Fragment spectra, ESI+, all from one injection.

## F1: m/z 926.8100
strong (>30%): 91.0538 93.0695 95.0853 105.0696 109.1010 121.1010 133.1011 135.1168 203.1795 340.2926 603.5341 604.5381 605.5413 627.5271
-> The ion is C59H108NO6+. A better scan would help confirm this. Retention 27.6 min.
Assigned peaks: m/z 91.0538 C7H7+ | m/z 93.0695 C7H9+ | m/z 95.0853 C7H11+ | m/z 105.0696 C8H9+ | m/z 109.1010 C8H13+ | m/z 121.1010 C9H13+ | m/z 133.1011 C10H13+ | m/z 135.1168 C10H15+ | m/z 203.1795 C15H23+ | m/z 603.5341 C39H71O4+

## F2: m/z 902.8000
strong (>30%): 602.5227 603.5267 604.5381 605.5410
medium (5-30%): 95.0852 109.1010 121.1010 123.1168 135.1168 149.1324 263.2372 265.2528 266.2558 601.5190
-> Low-mass fragments fit 149.1324 C11H17+, 135.1168 C10H15+, 123.1168 C9H15+, 121.1010 C9H13+, 109.1010 C8H13+, 95.0852 C7H11+. No confident formula. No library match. Retention 27.6 min.

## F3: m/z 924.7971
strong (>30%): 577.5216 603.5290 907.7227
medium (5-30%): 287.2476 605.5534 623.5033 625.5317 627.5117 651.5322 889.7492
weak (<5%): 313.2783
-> The ion is C59H106NO6+. Retention 27.6 min.

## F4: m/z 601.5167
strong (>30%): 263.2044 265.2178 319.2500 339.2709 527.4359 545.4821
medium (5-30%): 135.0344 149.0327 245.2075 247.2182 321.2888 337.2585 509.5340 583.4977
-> Tentative composition C39H69O4+. A better scan would help confirm this. Much of the strong signal is not assigned to this ion. Retention 27.6 min.

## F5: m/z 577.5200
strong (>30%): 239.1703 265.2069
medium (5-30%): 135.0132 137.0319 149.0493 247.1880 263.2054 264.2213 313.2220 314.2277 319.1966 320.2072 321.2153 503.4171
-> The ion is C37H69O4+. A better scan would help confirm this. Much of the strong signal is not assigned to this ion. Retention 27.7 min.

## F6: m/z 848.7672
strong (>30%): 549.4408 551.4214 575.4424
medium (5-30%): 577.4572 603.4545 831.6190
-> The ion is C53H102NO6+. A better scan would help confirm this. Much of the strong signal is not assigned to this ion. Retention 27.7 min.

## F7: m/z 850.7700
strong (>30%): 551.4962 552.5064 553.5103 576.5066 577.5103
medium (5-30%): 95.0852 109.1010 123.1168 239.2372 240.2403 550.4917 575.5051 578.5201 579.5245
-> Tentative composition C53H102NO6+. What was isolated is the M+2 isotope of that ion. Retention 27.7 min.

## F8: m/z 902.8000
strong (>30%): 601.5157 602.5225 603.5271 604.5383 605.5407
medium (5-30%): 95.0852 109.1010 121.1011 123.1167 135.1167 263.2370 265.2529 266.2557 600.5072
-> Low-mass fragments fit 135.1167 C10H15+, 123.1167 C9H15+, 121.1011 C9H13+, 109.1010 C8H13+, 95.0852 C7H11+. No confident formula. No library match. Retention 27.7 min.

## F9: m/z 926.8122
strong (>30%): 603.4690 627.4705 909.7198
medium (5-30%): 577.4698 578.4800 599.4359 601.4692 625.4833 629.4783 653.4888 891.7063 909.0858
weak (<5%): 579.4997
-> The ion is C59H108NO6+. A better scan would help confirm this. Much of the strong signal is not assigned to this ion. Retention 27.7 min.

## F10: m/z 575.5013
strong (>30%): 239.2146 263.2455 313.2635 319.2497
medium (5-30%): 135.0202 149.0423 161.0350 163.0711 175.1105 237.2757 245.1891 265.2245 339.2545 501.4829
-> Tentative composition C37H67O4+. A better scan would help confirm this. Much of the strong signal is not assigned to this ion. Retention 27.7 min.

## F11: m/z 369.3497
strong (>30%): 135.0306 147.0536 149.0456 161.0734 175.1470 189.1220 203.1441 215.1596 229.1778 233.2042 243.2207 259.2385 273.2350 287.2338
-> The ion is C27H45+. A better scan would help confirm this. Much of the strong signal is not assigned to this ion. Retention 27.8 min.

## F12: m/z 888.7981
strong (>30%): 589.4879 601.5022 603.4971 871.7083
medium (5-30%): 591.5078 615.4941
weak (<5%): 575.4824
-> The ion is C56H106NO6+. A better scan would help confirm this. Retention 27.8 min.

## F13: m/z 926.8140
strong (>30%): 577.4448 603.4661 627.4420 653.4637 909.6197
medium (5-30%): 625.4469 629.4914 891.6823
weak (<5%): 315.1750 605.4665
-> Tentative composition C59H108NO6+. Much of the strong signal is not assigned to this ion. Retention 27.9 min.

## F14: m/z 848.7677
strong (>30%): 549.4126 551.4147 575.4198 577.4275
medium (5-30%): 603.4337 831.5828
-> Tentative composition C53H102NO6+. Much of the strong signal is not assigned to this ion. Retention 27.9 min.

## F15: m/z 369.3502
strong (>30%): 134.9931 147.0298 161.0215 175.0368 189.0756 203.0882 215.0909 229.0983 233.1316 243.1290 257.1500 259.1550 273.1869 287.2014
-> The ion is C27H45+. A better scan would help confirm this. Much of the strong signal is not assigned to this ion. Retention 27.9 min.

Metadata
Instrument: LTQ Velos ETD
Study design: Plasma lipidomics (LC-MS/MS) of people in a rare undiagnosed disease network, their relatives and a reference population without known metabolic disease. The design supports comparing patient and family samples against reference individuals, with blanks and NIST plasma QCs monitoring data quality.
Run type: pooled QC
Method: LC-MS/MS lipidomics positive mode
Study: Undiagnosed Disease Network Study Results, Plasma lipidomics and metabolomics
